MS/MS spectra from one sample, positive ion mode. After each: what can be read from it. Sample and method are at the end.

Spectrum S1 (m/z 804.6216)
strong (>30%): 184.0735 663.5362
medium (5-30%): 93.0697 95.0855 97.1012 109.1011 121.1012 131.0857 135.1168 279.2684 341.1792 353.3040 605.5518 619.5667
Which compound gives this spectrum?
Low-mass fragments fit 135.1168 C10H15+, 131.0857 C10H11+, 121.1012 C9H13+, 109.1011 C8H13+, 97.1012 C7H13+, 95.0855 C7H11+, 93.0697 C7H9+. Elutes at 1222 s.

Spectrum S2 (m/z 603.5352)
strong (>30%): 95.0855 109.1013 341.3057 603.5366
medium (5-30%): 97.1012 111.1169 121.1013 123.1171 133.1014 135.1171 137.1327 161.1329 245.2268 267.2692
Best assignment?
C39H71O4+; most likely C39H72O5 as [M+H-H2O]+. No structure assigned. (p = 0.89). Elutes at 1098 s.
Annotated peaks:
- m/z 95.0855 C7H11+
- m/z 97.1012 C7H13+
- m/z 109.1013 C8H13+
- m/z 111.1169 C8H15+
- m/z 121.1013 C9H13+
- m/z 123.1171 C9H15+
- m/z 133.1014 C10H13+
- m/z 135.1171 C10H15+
- m/z 137.1327 C10H17+
- m/z 161.1329 C12H17+
- m/z 245.2268 C18H29+
- m/z 267.2692 C18H35O+
- m/z 341.3057 C21H41O3+
- m/z 603.5366 precursor

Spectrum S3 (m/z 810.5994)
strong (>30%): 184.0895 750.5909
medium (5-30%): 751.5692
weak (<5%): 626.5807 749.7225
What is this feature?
C46H85NO8P+; most likely C46H84NO8P as [M+H]+. No structure assigned. A better scan would help confirm this. (p = 0.80). Elutes at 1277 s.

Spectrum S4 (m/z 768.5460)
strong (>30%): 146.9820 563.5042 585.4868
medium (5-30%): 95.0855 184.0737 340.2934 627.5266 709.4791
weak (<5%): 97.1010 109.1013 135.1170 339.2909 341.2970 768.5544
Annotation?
Ion formula probably C43H77NO8P+. What was isolated is the M+2 isotope of that ion. (p = 0.75). Elutes at 1198 s.

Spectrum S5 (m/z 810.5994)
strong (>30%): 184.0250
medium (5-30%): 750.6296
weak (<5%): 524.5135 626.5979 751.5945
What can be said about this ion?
A weak lead: PC 38:4, C46H84NO8P, [M+H]+. A better scan would help confirm this. (p = 0.67). Elutes at 1267 s.
Annotated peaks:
- m/z 184.0250 C7H6NO5+

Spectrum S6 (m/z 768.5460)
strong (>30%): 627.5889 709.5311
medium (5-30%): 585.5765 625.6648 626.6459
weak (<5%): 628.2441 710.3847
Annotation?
Ion formula probably C43H77NO8P+. What was isolated is the M+2 isotope of that ion. Elutes at 1198 s.

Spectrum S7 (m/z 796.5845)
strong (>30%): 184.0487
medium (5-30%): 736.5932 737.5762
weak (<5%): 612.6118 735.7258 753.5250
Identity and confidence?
Ion formula probably C45H83NO8P+. A better scan would help confirm this. Elutes at 1216 s.

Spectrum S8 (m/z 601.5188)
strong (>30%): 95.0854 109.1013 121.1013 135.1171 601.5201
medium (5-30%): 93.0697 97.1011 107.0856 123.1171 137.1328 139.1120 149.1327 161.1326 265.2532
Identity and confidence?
C39H69O4+; most likely C39H70O5 as [M+H-H2O]+. No structure assigned. (p = 0.83). Elutes at 1216 s.
Annotated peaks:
- m/z 93.0697 C7H9+
- m/z 95.0854 C7H11+
- m/z 97.1011 C7H13+
- m/z 107.0856 C8H11+
- m/z 109.1013 C8H13+
- m/z 121.1013 C9H13+
- m/z 123.1171 C9H15+
- m/z 135.1171 C10H15+
- m/z 137.1328 C10H17+
- m/z 139.1120 C9H15O+
- m/z 149.1327 C11H17+
- m/z 161.1326 C12H17+
- m/z 265.2532 C18H33O+
- m/z 601.5201 precursor

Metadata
Source: Homo sapiens
MS platform: LTQ Orbitrap Velos
Method: positive ion mode lipidomics, LC-MS/MS
Time: 72 h
Material: cultured cells (lipid extract)
Strain: Huh7 cell line
Dose: 30 uM
Study: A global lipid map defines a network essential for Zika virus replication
Tags: lipidomics, Zika virus
Repository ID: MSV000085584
